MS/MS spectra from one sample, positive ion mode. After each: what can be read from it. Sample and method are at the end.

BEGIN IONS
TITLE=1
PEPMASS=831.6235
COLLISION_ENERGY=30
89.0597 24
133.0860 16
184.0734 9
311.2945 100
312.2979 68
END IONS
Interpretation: [M+NH4]+ of C42H84O14; a weak lead is CCCCCCCCCCCCCCCCCC(=O)OCCOCCOCCOCCOCCOCCOCCOCCOCCOCCOCCOCCO or something close to it. Likely class: Fatty Acyls. The selected precursor is its M+1 isotope peak. tR 7.2 min.

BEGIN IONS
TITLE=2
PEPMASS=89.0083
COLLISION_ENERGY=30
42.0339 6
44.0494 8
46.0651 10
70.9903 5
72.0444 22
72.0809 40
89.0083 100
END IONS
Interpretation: Formula: undetermined. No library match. tR 7.4 min.

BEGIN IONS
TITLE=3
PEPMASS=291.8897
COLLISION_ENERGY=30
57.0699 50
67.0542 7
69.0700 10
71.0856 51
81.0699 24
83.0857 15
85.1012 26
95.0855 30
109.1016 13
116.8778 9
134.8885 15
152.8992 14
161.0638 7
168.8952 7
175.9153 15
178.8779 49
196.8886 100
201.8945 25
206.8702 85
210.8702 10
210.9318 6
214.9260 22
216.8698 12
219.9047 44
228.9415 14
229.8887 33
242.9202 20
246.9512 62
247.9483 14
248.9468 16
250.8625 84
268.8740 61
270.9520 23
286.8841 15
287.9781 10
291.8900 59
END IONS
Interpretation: Likely inorganic or metal-containing ion. tR 7.4 min.

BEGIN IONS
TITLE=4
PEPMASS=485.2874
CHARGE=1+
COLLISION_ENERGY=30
71.0854 9 C5H11+
110.0975 6
155.0106 7 C3H8O5P+
313.2731 100 C19H37O3+
314.2762 7
361.0862 7
404.8522 6
444.8386 8
END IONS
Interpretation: Tentatively the lipid LPG 16:0 (C22H45O9P, [M+H]+). tR 7.4 min.

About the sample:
Species: Lacticaseibacillus casei
Mass spectrometer: Thermo Orbitrap Exploris 120
Time: 2 hours
Method: positive ion mode, reversed phase
Treatment: hydrogen peroxide oxidative stress
Medium: MRS
Dose: 1.5 mM
Material: bacterial cells
Genotype: wild type
Title: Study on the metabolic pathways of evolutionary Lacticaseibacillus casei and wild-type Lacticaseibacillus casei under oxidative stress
